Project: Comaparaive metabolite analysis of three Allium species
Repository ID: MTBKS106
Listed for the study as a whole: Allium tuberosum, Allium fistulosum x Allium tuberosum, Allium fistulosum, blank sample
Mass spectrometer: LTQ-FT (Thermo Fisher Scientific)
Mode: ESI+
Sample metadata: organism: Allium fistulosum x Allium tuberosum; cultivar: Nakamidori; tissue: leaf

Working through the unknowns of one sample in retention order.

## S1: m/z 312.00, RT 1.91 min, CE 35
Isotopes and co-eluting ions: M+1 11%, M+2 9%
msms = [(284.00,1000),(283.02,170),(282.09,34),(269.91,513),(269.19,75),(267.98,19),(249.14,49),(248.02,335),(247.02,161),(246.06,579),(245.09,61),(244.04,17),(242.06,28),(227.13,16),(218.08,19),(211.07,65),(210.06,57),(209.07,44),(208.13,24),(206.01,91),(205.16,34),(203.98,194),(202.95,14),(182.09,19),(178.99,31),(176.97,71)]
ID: Reads as inorganic or metal-containing ion. This scan alone may not settle the call. (p = 0.78)

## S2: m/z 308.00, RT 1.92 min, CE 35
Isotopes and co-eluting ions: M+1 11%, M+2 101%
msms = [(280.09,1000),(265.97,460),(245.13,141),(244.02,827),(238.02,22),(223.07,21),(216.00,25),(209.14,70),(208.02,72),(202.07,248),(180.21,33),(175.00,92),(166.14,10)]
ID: Reads as inorganic or metal-containing ion. This scan alone may not settle the call. (p = 0.78)

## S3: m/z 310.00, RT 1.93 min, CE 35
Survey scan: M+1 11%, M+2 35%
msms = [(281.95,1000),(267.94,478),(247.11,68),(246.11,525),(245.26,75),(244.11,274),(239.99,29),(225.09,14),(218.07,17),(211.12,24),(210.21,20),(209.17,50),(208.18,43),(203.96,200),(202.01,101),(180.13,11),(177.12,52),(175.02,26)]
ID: Reads as inorganic or metal-containing ion. This scan alone may not settle the call. (p = 0.78)

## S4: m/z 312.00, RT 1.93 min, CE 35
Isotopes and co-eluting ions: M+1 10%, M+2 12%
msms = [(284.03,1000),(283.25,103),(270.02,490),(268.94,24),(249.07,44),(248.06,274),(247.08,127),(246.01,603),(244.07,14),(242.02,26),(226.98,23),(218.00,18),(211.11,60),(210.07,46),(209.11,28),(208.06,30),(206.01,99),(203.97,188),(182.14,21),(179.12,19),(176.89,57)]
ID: Reads as inorganic or metal-containing ion. This scan alone may not settle the call. (p = 0.78)

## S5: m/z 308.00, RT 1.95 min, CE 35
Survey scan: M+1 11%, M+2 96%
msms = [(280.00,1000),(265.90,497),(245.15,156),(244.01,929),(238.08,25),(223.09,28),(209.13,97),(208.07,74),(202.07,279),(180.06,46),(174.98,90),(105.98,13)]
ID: Reads as inorganic or metal-containing ion. This scan alone may not settle the call. (p = 0.78)

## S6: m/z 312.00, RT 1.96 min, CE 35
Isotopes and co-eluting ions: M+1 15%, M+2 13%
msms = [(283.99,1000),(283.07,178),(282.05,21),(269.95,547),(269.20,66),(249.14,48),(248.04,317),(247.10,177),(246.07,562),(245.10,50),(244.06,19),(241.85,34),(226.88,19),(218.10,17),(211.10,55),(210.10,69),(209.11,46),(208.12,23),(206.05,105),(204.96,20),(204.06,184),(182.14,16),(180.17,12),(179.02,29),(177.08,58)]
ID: Reads as inorganic or metal-containing ion. This scan alone may not settle the call. (p = 0.78)

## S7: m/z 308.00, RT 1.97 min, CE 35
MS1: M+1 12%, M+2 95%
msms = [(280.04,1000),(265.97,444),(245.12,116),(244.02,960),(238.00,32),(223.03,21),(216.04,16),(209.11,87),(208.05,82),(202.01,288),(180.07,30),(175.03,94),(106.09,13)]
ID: Reads as inorganic or metal-containing ion. This scan alone may not settle the call. (p = 0.78)

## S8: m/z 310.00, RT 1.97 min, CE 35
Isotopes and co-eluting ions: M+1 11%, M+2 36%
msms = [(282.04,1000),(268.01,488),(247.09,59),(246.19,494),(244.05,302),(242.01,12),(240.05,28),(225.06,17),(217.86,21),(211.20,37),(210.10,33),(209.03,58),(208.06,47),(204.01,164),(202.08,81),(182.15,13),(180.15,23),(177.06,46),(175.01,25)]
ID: Reads as inorganic or metal-containing ion. This scan alone may not settle the call. (p = 0.78)

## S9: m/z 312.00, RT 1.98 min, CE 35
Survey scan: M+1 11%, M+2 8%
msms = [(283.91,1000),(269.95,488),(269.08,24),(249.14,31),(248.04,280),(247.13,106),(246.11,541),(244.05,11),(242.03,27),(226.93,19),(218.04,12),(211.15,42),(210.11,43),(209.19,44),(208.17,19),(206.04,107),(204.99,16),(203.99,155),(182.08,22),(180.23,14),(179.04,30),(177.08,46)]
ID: Reads as inorganic or metal-containing ion. This scan alone may not settle the call. (p = 0.78)

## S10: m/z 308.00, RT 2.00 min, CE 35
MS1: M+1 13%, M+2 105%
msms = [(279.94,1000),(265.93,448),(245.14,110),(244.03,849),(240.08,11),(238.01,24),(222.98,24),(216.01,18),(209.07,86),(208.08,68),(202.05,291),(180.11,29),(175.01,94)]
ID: Reads as inorganic or metal-containing ion. This scan alone may not settle the call. (p = 0.78)

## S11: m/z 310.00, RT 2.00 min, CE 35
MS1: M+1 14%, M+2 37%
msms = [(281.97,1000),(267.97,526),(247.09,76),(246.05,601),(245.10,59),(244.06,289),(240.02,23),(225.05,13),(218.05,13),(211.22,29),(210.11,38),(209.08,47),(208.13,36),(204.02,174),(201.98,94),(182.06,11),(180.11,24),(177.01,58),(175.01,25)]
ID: Reads as inorganic or metal-containing ion. This scan alone may not settle the call. (p = 0.78)

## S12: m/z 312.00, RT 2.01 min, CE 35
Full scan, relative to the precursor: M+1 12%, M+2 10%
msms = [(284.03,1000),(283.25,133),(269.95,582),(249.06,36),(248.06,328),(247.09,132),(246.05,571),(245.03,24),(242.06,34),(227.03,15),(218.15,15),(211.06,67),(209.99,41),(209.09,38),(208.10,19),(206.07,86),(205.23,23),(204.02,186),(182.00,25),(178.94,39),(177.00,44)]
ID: Reads as inorganic or metal-containing ion. This scan alone may not settle the call. (p = 0.78)

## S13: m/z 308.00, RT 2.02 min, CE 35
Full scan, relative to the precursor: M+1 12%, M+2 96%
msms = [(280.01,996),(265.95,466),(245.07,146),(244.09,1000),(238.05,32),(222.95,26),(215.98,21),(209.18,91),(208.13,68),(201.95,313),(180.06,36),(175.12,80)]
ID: Reads as inorganic or metal-containing ion. This scan alone may not settle the call. (p = 0.78)

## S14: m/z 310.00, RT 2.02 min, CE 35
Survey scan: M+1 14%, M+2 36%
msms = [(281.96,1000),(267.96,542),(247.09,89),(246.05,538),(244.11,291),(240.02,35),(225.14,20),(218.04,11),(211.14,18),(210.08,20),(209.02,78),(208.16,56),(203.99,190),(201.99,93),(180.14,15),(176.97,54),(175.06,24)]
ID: Reads as inorganic or metal-containing ion. (p = 0.80)

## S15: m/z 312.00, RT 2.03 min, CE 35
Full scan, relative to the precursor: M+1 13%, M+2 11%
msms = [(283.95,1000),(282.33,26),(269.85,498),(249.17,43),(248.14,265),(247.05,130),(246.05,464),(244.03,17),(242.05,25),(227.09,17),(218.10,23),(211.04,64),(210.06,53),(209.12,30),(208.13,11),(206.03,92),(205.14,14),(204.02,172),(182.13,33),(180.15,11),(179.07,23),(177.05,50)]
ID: Reads as inorganic or metal-containing ion. This scan alone may not settle the call. (p = 0.78)

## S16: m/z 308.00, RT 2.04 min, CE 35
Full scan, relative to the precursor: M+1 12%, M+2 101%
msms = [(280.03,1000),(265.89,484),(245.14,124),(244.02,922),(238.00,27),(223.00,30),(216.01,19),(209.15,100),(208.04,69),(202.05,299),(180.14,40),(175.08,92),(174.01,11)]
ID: Reads as inorganic or metal-containing ion. This scan alone may not settle the call. (p = 0.78)

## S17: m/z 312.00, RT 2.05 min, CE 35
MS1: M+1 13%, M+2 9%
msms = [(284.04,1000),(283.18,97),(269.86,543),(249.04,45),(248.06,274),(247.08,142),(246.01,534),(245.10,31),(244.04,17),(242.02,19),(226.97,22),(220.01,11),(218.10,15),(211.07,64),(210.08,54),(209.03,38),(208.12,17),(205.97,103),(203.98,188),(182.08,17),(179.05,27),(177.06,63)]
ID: Reads as inorganic or metal-containing ion. This scan alone may not settle the call. (p = 0.78)

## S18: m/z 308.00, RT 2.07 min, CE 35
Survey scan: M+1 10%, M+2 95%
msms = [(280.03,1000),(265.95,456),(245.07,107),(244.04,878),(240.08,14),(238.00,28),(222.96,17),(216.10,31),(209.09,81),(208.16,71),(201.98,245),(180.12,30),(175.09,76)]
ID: Reads as inorganic or metal-containing ion. This scan alone may not settle the call. (p = 0.78)

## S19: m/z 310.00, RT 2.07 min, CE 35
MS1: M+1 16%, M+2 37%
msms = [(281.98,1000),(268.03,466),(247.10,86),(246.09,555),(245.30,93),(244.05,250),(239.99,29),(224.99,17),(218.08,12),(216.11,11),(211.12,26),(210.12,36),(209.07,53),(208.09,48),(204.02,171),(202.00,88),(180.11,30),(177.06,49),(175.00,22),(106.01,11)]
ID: Reads as inorganic or metal-containing ion. This scan alone may not settle the call. (p = 0.78)
